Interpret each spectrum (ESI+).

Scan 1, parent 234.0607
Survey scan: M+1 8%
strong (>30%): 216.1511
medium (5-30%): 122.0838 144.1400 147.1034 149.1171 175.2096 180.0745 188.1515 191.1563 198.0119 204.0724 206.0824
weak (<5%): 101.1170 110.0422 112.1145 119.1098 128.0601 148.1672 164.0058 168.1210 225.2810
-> Tentative composition C8H12NO7+. Another ion of the same compound would help confirm this. Some main peaks are unassigned, so the spectrum may be mixed. tR 613 s. Collision energy 35.

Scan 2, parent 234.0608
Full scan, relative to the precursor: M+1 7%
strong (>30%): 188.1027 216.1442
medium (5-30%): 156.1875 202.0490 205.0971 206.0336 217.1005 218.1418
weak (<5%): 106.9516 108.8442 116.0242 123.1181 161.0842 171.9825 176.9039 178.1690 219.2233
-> Tentative composition C8H12NO7+. Another ion of the same compound would help confirm this. Some main peaks are unassigned, so the spectrum may be mixed. tR 615 s. Collision energy 35.

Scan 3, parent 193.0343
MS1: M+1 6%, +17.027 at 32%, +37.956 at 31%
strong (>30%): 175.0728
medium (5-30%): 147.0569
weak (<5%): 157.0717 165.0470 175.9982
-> Tentative composition C6H9O7+. This scan alone may not settle the call. Some main peaks are unassigned, so the spectrum may be mixed. tR 616 s. Collision energy 35.

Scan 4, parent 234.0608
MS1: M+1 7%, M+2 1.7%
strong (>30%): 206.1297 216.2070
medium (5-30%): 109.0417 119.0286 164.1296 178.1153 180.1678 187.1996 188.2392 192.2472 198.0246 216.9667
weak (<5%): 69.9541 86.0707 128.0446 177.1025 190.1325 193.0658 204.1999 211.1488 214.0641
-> Tentative composition C8H12NO7+. Another ion of the same compound would help confirm this. Some main peaks are unassigned, so the spectrum may be mixed. tR 617 s. Collision energy 35.

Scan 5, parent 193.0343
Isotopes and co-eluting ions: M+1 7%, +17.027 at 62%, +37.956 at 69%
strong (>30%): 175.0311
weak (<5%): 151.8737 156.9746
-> Tentative composition C6H9O7+. This scan alone may not settle the call. Some main peaks are unassigned, so the spectrum may be mixed. tR 618 s. Collision energy 35.

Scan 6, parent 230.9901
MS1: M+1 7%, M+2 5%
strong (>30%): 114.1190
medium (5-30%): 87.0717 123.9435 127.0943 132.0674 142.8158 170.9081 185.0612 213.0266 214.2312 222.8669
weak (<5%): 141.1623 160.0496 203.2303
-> Tentative composition C6H8KO7+. Another ion of the same compound would help confirm this. Some main peaks are unassigned, so the spectrum may be mixed. tR 618 s. Collision energy 35.

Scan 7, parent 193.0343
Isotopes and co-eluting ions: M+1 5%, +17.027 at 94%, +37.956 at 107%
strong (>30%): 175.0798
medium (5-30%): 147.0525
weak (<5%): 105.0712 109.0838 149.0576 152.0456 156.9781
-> Tentative composition C6H9O7+. This scan alone may not settle the call. Some main peaks are unassigned, so the spectrum may be mixed. tR 620 s. Collision energy 35.

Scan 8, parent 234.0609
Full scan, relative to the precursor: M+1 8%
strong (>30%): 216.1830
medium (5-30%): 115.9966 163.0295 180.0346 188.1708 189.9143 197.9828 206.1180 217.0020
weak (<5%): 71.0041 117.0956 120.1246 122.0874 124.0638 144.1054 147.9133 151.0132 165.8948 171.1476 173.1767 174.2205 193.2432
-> Tentative composition C8H12NO7+. Another ion of the same compound would help confirm this. Some main peaks are unassigned, so the spectrum may be mixed. tR 621 s. Collision energy 35.

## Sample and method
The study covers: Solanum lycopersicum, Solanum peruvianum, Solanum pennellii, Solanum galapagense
Instrument: LTQ-FT (Thermo Fisher Scientific)
Run details: cultivar: LA0716; tissue: fruit; organism: Solanum pennellii
Dataset: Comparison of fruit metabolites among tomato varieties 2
